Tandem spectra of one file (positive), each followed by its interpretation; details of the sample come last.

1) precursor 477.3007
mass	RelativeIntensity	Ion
95.091	0.196
105.074	0.209	C5H13S+
107.089	0.205
109.104	0.316
119.090	0.202	C6H15S+
121.104	0.164
131.089	0.224	C7H15S+
133.105	0.220	C7H17S+
135.119	0.190
145.103	0.543	C8H17S+
147.119	0.321	C8H19S+
157.101	0.233	C12H13+
159.117	0.357	C12H15+
161.133	0.210	C12H17+
171.119	0.304	C10H19S+
173.132	0.176	C13H17+
185.134	0.284	C14H17+
187.151	0.228	C11H23S+
199.151	0.431	C12H23S+
201.166	0.279	C12H25S+
211.147	0.168	C16H19+
213.165	0.709	C16H21+
215.179	0.434	C16H23+
227.179	0.395	C17H23+
241.194	0.309	C18H25+
252.186	0.197
253.196	0.434	C19H25+
254.202	0.278
255.209	0.503	C19H27+
355.193	0.236	C19H31O4S+ (C9H14 lost)
365.320	0.842
379.335	0.279	C28H43+ (H2O4S lost)
383.330	0.515	C27H43O+ (CH2O3S lost)
397.350	0.148
463.285	1.000	C27H43O4S+ (CH2 lost)
477.303	0.236	C28H45O4S+ precursor
Tentative composition C28H45O4S+. Another ion of the same compound would help confirm this. Observed at 5.2 min.

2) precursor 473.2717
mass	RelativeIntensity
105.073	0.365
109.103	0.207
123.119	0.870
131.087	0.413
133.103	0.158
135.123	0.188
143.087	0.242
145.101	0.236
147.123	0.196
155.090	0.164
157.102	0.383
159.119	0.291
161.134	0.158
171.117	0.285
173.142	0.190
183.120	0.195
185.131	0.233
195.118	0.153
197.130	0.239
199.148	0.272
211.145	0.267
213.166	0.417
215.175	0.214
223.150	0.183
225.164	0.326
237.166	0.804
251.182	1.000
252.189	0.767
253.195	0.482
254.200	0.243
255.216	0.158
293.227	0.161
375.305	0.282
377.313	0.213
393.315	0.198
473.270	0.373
Precursor loses SO3 to 393.315. Small ions: 171.117 C13H15+, 147.123 C5H15N4O+, 145.101 C11H13+. Formula: undetermined. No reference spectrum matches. Observed at 5.2 min.

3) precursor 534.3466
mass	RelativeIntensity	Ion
105.076	0.095
107.088	0.122
121.106	0.095
145.104	0.096	C8H17S+
147.117	0.129	C11H15+
159.120	0.219	C9H19S+
161.131	0.123	C12H17+
173.131	0.162	C13H17+
187.150	0.096	C11H23S+
199.144	0.102
201.165	0.159
213.164	0.339	C16H21+
215.178	0.242	C16H23+
227.182	0.217	C14H27S+
241.192	0.206	C18H25+
253.198	0.170	C16H29S+
254.203	0.117
255.212	0.370
365.318	0.420
366.319	0.137
369.206	0.107
379.329	0.393
380.338	0.182
381.324	0.097
383.330	0.896
384.333	0.301
397.343	0.203
398.351	0.122
401.341	0.384	C24H49O2S+ (C3H3NO5 lost)
402.341	0.107	C23H48NO2S+ (C4H4O5 lost)
457.330	0.217	C26H49O4S+ (CH3NO3 lost)
463.287	1.000	C27H43O4S+ (H9NO3 lost)
464.285	0.301	C26H42NO4S+ (CH10O3 lost)
477.299	0.589
478.302	0.382
479.304	0.169
Tentative composition C27H52NO7S+. Observed at 5.2 min.

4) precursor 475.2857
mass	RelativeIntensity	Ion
105.068	0.122	C8H9+
107.090	0.135
119.087	0.169	C9H11+
121.105	0.126
123.119	1.000
124.122	0.142
131.089	0.142
133.101	0.130	C10H13+
145.105	0.397
147.118	0.197	C11H15+
149.138	0.156
157.102	0.258	C12H13+
159.118	0.366
161.134	0.198
171.117	0.200	C13H15+
173.135	0.335
185.135	0.189
187.149	0.199	C14H19+
199.149	0.394	C15H19+
201.161	0.253
211.145	0.157	C9H24O3P+
213.164	0.229	C16H21+
215.180	0.171	C16H23+
225.161	0.187
227.179	0.210	C17H23+
237.164	0.137	C18H21+
239.176	0.162	C11H28O3P+
241.198	0.216
251.181	0.202	C19H23+
252.185	0.129
253.196	0.634	C19H25+
254.203	0.326
255.213	0.416	C19H27+
377.322	0.219
395.330	0.253
475.292	0.363
Tentative composition C24H44O7P+. Another ion of the same compound would help confirm this. Observed at 5.3 min.

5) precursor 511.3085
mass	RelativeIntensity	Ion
107.089	0.236
121.105	0.284
123.117	0.831	C9H15+
133.104	0.281	C7H17S+
135.120	0.244
145.106	0.461	C8H17S+
147.114	0.287
149.136	0.402
157.102	0.211	C12H13+
159.114	0.409
161.133	0.312	C12H17+
163.149	0.206	C12H19+
171.117	0.274	C13H15+
173.135	0.281	C10H21S+
175.151	0.219	C10H23S+
187.150	0.345	C11H23S+
199.146	0.259
201.163	0.468	C15H21+
213.164	0.776	C16H21+
215.178	0.542	C16H23+
227.181	0.280
231.178	0.206	C13H27OS+
239.183	0.260	C15H27S+
241.197	0.226	C15H29S+
251.180	0.237
253.193	1.000	C19H25+
254.201	0.668
255.211	0.986	C19H27+
271.201	0.289
295.234	0.244
377.319	0.855
378.325	0.286
379.330	0.243
395.329	0.364
475.287	0.639	C28H43O4S+ (2 H2O lost)
477.301	0.330
Tentative composition C28H47O6S+. Class: Steroids and steroid derivatives. Observed at 5.3 min.

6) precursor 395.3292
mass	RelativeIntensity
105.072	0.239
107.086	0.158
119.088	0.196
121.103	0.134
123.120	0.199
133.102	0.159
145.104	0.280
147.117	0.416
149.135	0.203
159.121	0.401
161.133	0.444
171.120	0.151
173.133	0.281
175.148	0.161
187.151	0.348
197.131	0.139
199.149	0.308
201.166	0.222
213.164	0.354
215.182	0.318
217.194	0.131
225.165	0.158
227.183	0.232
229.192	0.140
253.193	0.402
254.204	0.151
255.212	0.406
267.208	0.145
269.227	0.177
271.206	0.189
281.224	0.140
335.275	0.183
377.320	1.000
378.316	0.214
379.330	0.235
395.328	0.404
Precursor loses H2O to 377.320. Small ions: 161.133 C12H17+, 147.117 C11H15+, 107.086 C8H11+. Formula: undetermined. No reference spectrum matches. Observed at 5.4 min.

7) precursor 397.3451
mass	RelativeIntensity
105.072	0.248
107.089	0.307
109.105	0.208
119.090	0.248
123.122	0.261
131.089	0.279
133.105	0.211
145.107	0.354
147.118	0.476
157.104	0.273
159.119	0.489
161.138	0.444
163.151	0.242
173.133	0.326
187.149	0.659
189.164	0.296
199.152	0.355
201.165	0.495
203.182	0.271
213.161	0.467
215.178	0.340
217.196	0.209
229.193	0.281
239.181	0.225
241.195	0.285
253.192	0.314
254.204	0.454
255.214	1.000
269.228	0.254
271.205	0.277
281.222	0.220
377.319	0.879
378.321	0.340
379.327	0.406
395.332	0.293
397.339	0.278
Tentative composition C28H45O+. Much of the strong signal is not assigned to this ion. Observed at 5.4 min.

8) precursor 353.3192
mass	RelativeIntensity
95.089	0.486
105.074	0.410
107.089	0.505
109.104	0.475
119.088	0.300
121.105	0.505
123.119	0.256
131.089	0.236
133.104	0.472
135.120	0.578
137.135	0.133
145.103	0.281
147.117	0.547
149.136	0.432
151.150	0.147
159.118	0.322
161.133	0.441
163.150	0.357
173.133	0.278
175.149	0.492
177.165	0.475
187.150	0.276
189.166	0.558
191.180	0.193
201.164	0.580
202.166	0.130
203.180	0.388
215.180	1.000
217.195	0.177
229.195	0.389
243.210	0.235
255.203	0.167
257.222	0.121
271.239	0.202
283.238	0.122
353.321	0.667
Tentative composition C26H41+. Much of the strong signal is not assigned to this ion. Observed at 5.5 min.

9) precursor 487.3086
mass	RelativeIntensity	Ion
95.089	0.091
107.091	0.095
109.105	0.156
119.088	0.066	C6H15S+
121.104	0.146
123.120	0.105
133.102	0.090	C10H13+
135.119	0.182
137.135	0.088
147.119	0.171	C8H19S+
149.135	0.240
161.135	0.299	C9H21S+
163.149	0.138
173.136	0.105	C10H21S+
175.150	0.216	C10H23S+
177.165	0.154	C13H21+
187.149	0.097
189.166	0.212	C11H25S+
191.180	0.162	C14H23+
201.164	0.269	C15H21+
203.180	0.217	C15H23+
215.179	0.316	C16H23+
216.183	0.068
217.196	0.137	C16H25+
229.195	0.174	C17H25+
241.197	0.082	C15H29S+
243.211	0.167	C18H27+
255.208	0.209	C19H27+
256.218	0.077
257.224	0.230	C19H29+
271.239	0.114	C20H31+
283.243	0.148	C18H35S+
297.255	0.077
353.318	1.000
354.321	0.293
451.284	0.110	C26H43O4S+ (2 H2O lost)
Tentative composition C26H47O6S+. Another ion of the same compound would help confirm this. Observed at 5.6 min.

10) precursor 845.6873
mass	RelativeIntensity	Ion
113.100	0.063
135.120	0.017
149.135	0.018
159.119	0.013
161.134	0.016
187.151	0.024
189.166	0.020
201.165	0.023
213.163	0.017
215.179	0.036
217.196	0.014
227.180	0.023
229.197	0.014
241.197	0.043	C18H25+
243.211	0.023
245.187	0.012
253.194	0.073	C19H25+
254.197	0.013
255.209	0.026
257.226	0.019
259.205	0.013
269.227	0.012
271.206	0.020
281.227	0.033
287.237	0.011
297.259	0.018
351.303	0.531	C26H39+
352.306	0.137
353.311	0.024
369.313	1.000	C26H41O+
370.316	0.293
371.322	0.037
387.324	0.385	C26H43O2+
388.327	0.104
389.333	0.014
405.337	0.013
Tentative composition C52H93O8+. Another ion of the same compound would help confirm this. Observed at 5.6 min.

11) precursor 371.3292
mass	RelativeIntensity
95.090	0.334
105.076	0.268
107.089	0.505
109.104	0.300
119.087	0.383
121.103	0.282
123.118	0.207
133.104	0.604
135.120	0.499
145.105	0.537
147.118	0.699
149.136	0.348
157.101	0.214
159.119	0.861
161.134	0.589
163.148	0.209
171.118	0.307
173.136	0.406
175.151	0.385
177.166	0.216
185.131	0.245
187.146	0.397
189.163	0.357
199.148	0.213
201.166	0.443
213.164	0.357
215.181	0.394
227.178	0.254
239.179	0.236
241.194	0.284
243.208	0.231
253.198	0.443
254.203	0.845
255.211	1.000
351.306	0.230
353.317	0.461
Tentative composition C21H43N2O3+. This scan alone may not settle the call. Much of the strong signal is not assigned to this ion. Observed at 5.6 min.

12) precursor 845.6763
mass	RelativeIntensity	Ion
159.115	0.045	C12H15+
161.134	0.048
163.149	0.067	C12H19+
173.136	0.063
199.146	0.045	C15H19+
201.167	0.045
213.161	0.047	C16H21+
231.170	0.041
241.194	0.071	C18H25+
242.204	0.054
245.185	0.043
253.192	0.136	C19H25+
255.206	0.061
271.200	0.053
281.221	0.057
297.262	0.041
319.241	0.085	C24H31+
337.252	0.101	C24H33O+
351.303	0.492	C26H39+
352.308	0.144
353.320	0.080	C26H41+
369.136	0.042
369.202	0.108	C23H29O4+
369.278	1.000	C25H37O2+
369.309	0.995
370.286	0.350
370.314	0.336
371.277	0.042	C21H39O5+
371.323	0.041
387.222	0.054
387.287	0.825	C25H39O3+
388.289	0.242
388.325	0.123
411.314	0.043	C24H43O5+
451.289	0.067
477.296	0.071
Tentative composition C52H93O8+. Another ion of the same compound would help confirm this. Observed at 5.6 min.

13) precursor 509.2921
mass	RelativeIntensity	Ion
105.072	0.144	C5H13S+
107.088	0.151
123.119	0.224
131.086	0.154	C10H11+
135.120	0.189
145.106	0.222	C8H17S+
147.117	0.154	C11H15+
157.104	0.133	C9H17S+
159.114	0.133
161.129	0.123
171.114	0.126
173.100	0.143	C9H17OS+
173.135	0.258	C10H21S+
183.124	0.157
185.134	0.247
199.152	0.249	C12H23S+
209.132	0.224	C16H17+
211.145	0.145
213.163	0.188	C16H21+
215.184	0.158	C13H27S+
253.198	0.424	C16H29S+
254.196	0.144
255.208	0.241	C19H27+
271.208	0.413	C16H31OS+
272.209	0.152
377.310	0.146
393.308	0.156
395.295	0.769
396.295	0.278
411.324	1.000	C28H43O2+ (H2O4S lost)
412.318	0.326
413.310	0.244
429.334	0.970	C28H45O3+ (SO3 lost)
430.331	0.360
471.307	0.447
475.280	0.164
Tentative composition C28H45O6S+. Class: Steroids and steroid derivatives. Observed at 5.6 min.

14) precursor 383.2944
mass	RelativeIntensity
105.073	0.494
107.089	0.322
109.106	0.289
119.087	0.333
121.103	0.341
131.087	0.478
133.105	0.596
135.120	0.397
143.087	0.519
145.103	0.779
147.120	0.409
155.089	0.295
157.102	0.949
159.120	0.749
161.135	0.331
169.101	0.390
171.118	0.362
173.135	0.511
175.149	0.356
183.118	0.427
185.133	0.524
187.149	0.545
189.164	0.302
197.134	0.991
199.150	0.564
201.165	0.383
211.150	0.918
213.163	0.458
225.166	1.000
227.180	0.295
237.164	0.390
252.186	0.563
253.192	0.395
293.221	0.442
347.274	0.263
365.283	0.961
Tentative composition C26H39O2+. This scan alone may not settle the call. Much of the strong signal is not assigned to this ion. Observed at 5.7 min.

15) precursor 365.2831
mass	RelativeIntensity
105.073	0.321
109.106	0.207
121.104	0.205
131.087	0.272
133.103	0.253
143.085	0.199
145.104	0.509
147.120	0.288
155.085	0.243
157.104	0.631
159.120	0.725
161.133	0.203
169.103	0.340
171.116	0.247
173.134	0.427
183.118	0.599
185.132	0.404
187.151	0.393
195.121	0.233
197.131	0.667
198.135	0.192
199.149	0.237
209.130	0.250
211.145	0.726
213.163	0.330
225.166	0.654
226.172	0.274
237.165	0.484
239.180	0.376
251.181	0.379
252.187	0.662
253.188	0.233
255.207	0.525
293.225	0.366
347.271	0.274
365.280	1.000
Precursor loses H2O to 347.271. Small ions: 161.133 C12H17+. Formula: undetermined. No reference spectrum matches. Observed at 5.7 min.

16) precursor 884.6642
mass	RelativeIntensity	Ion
253.195	0.292	C19H25+
254.198	0.065
255.208	0.102
271.205	0.608	C19H27O+
272.204	0.125
273.214	0.059
289.215	0.095	C19H29O2+
347.270	0.226
353.252	0.055	C17H37O7+
353.321	0.073	C26H41+
363.305	0.339	C27H39+
364.300	0.054	C26H38N+
365.281	0.523
366.281	0.099	C25H36NO+
367.292	0.094	C21H39N2O3+
369.315	0.058	C26H41O+
381.314	0.443
382.316	0.138
383.290	0.193	C21H39N2O4+
384.295	0.072
395.195	0.054	C23H27N2O4+
395.294	1.000
396.295	0.284
397.306	0.142
399.327	0.412	C27H43O2+
400.327	0.124
401.322	0.051
407.319	0.071
413.306	0.632	C27H41O3+
414.308	0.221
415.316	0.070
417.336	0.175	C27H45O3+
431.311	0.151
451.289	0.078
466.351	0.105
471.316	0.092
Likely Glycolithocholic acid, CC(CCC(=O)NCC(=O)O)C1CCC2C3CCC4CC(O)CCC4(C)C3CCC12C or a close isomer (C26H43NO4, [2M+NH4]+). Another ion of the same compound would help confirm this. Observed at 5.7 min.

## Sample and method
Source given for the study: animalia
Instrument: maXis
Preparation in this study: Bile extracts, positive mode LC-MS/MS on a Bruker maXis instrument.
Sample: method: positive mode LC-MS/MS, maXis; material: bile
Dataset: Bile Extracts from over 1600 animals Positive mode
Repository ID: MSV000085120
